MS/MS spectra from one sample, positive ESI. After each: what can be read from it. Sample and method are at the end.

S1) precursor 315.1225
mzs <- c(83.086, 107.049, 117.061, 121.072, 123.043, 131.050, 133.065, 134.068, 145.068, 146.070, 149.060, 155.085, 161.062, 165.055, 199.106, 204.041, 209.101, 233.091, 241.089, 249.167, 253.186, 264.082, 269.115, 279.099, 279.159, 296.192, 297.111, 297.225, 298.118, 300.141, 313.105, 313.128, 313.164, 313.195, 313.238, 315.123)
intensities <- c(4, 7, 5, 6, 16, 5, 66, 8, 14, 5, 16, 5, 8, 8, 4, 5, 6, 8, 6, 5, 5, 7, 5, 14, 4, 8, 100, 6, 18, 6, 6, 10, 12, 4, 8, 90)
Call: Ion C18H19O5+, likely [M+H]+ of C18H18O5; structure open. It comes off at 194 s.

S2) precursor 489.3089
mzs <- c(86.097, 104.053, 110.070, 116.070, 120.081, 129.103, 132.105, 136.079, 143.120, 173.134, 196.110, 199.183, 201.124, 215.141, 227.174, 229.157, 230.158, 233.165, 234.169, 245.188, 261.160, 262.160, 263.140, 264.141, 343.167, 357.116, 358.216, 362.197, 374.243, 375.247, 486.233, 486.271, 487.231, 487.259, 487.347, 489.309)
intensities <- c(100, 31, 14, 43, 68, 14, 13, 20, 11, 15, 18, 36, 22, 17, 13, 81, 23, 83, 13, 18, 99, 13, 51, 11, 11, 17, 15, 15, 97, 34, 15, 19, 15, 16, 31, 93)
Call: Ion formula probably C26H41N4O5+. This scan alone may not settle the call. It comes off at 194 s.
Peak assignments: m/z 110.070 C5H8N3+ | m/z 116.070 C5H10NO2+ | m/z 120.081 C8H10N+ | m/z 201.124 C9H17N2O3+ | m/z 215.141 C13H17N3+• | m/z 229.157 C14H19N3+• | m/z 233.165 C14H21N2O+ | m/z 245.188 C15H23N3+• | m/z 261.160 C15H21N2O2+ | m/z 262.160 C19H20N+ | m/z 358.216 C25H28NO+ | m/z 362.197 C20H28NO5+ | m/z 374.243 C21H32N3O3+ | m/z 489.309 C26H41N4O5+ precursor

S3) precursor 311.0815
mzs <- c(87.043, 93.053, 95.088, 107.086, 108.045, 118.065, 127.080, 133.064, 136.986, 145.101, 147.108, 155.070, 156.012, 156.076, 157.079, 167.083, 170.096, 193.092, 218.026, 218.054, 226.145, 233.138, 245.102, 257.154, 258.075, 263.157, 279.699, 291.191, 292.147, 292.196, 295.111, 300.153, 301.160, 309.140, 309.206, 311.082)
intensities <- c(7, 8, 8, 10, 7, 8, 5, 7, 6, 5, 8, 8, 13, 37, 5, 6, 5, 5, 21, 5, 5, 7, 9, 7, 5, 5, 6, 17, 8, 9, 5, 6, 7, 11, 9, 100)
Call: Ion formula probably C12H15N4O4S+. It comes off at 200 s.

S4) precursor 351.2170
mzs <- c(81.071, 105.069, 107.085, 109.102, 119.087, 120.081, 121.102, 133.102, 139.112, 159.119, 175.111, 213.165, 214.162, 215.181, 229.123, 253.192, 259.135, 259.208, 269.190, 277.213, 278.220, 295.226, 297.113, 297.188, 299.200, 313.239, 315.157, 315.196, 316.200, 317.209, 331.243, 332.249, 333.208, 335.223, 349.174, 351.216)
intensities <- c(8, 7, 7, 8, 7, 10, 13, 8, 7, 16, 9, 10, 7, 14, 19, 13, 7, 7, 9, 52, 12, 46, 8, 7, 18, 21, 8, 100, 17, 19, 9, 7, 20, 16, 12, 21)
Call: Composition C20H31O5+; not identified further. This scan alone may not settle the call. It comes off at 201 s.

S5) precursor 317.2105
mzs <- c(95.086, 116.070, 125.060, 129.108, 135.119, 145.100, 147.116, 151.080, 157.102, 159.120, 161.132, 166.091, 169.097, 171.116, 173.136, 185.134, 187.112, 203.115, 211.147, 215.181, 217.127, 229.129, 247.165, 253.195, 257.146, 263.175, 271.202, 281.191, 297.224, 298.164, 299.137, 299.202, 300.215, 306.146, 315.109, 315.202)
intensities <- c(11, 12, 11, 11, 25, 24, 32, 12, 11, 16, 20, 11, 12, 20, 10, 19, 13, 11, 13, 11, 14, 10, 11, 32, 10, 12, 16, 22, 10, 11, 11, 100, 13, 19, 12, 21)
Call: Composition C20H29O3+; not identified further. It comes off at 203 s.

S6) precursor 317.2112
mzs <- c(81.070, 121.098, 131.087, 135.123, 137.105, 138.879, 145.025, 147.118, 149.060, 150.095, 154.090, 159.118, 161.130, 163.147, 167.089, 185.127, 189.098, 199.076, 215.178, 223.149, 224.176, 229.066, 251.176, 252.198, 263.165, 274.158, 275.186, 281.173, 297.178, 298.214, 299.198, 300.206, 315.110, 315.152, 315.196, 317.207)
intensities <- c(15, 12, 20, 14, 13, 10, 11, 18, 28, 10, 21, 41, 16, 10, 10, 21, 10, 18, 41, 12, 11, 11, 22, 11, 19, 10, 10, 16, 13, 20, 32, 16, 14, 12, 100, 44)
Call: Ion C20H29O3+, likely [M+H]+ of C20H28O3; structure open. It comes off at 205 s.

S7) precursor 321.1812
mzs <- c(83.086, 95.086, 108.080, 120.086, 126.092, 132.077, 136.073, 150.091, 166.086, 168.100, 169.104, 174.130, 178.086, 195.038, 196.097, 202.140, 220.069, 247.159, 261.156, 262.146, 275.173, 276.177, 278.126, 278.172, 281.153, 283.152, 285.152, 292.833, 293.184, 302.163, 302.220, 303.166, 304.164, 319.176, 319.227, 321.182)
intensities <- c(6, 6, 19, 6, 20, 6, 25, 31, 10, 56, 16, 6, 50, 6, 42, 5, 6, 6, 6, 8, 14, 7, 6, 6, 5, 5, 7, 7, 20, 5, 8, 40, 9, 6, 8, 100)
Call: Ion formula probably C17H25N2O4+. This scan alone may not settle the call. It comes off at 205 s.

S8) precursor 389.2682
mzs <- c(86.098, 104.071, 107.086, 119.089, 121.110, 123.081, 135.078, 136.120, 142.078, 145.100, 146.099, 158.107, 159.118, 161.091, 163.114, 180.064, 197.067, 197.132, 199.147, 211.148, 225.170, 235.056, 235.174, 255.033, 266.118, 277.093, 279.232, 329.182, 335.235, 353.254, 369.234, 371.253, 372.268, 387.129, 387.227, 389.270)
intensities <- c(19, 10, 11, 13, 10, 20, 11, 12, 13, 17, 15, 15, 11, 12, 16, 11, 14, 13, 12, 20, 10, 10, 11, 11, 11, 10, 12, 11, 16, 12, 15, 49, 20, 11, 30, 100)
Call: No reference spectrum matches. Formula: undetermined. Fragments with one fitting formula: 123.081 C8H11O+, 107.086 C8H11+, 104.071 C4H10NO2+. It comes off at 207 s.

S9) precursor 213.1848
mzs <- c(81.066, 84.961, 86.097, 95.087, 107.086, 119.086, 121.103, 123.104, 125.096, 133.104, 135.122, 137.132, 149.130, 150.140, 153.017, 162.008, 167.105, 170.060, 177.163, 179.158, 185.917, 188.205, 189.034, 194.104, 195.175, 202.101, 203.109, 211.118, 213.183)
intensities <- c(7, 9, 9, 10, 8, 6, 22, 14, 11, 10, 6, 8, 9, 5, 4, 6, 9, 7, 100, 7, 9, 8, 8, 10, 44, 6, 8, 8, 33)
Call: Ion C13H25O2+, likely [M+H]+ of C13H24O2; structure open. It comes off at 207 s.
Peak assignments: m/z 107.086 C8H11+ | m/z 125.096 C8H13O+ | m/z 137.132 C10H17+ | m/z 177.163 C13H21+ | m/z 195.175 C13H23O+ | m/z 213.183 C13H25O2+ precursor

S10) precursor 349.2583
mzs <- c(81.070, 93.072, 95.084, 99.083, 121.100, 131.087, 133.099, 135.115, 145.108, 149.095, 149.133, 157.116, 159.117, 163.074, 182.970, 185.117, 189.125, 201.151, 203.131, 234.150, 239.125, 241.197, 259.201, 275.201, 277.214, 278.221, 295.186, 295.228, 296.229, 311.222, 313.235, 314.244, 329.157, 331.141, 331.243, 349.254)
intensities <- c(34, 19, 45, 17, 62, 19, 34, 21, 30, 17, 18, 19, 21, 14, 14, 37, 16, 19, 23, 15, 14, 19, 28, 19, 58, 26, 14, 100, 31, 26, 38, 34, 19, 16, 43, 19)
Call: Composition C18H37O6+; not identified further. It comes off at 208 s.

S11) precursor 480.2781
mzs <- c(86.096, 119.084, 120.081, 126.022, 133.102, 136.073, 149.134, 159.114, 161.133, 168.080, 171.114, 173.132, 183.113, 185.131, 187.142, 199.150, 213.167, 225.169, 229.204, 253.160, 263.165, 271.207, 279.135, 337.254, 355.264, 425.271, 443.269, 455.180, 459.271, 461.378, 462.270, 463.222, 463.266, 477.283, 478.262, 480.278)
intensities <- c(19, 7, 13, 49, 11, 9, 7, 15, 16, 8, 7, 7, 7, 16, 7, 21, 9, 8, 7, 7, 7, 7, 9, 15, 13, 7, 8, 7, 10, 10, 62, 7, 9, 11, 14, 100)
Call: Composition C26H42NO5S+; not identified further. It comes off at 213 s.

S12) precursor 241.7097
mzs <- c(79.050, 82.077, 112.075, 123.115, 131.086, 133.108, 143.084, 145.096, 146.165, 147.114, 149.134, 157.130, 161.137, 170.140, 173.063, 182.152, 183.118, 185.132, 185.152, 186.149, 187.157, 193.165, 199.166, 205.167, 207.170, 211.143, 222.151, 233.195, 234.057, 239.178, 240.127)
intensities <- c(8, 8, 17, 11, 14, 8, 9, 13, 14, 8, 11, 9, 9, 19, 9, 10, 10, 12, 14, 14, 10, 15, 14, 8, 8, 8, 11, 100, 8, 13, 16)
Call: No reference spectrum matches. Formula: undetermined. It comes off at 214 s.

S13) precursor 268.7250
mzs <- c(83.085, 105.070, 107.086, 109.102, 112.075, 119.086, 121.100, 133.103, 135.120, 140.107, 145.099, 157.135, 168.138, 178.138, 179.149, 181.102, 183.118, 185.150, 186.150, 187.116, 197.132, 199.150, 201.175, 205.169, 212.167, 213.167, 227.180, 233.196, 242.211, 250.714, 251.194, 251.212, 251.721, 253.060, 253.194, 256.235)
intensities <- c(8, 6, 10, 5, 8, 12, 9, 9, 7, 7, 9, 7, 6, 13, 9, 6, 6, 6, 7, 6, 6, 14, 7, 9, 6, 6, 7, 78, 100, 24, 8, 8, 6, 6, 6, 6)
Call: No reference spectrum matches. Formula: undetermined. Losses from the precursor: H2O to 250.714. It comes off at 214 s.

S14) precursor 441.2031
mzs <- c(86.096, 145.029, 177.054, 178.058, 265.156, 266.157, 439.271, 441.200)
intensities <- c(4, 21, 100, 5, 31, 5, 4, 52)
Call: Tentatively Diferuloyl putrescine, COc1cc(C=CC(=O)NCCCCNC(=O)C=Cc2ccc(O)c(OC)c2)ccc1O (C24H28N2O6, [M+H]+). Class: Cinnamic acids and derivatives. This scan alone may not settle the call. It comes off at 215 s.
Possible structures for C24H28N2O6 [M+H]+ (probability): Diferuloyl putrescine, COc1cc(C=CC(=O)NCCCCNC(=O)C=Cc2ccc(O)c(OC)c2)ccc1O, p=52% | COc1cc(C=CC(=O)N(CCCCN)C(=O)C=Cc2ccc(O)c(OC)c2)ccc1O, p=4% | something else, p=44%
Peak assignments: m/z 86.096 C5H12N+ | m/z 145.029 C9H5O2+ | m/z 177.054 C10H9O3+ | m/z 441.200 C24H29N2O6+ precursor

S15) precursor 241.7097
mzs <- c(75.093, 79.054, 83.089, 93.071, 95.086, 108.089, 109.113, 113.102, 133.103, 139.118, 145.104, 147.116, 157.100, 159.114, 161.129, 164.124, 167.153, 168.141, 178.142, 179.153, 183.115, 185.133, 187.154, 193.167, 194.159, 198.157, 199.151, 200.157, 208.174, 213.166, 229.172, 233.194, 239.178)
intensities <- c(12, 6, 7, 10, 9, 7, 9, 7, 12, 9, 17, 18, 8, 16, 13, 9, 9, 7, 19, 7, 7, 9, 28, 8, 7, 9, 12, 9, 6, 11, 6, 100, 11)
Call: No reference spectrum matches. Formula: undetermined. It comes off at 216 s.

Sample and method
Organism: Mus musculus
Instrument: maXis
This injection: material: cecum; treatment: poly I:C, no Streptococcus
Study: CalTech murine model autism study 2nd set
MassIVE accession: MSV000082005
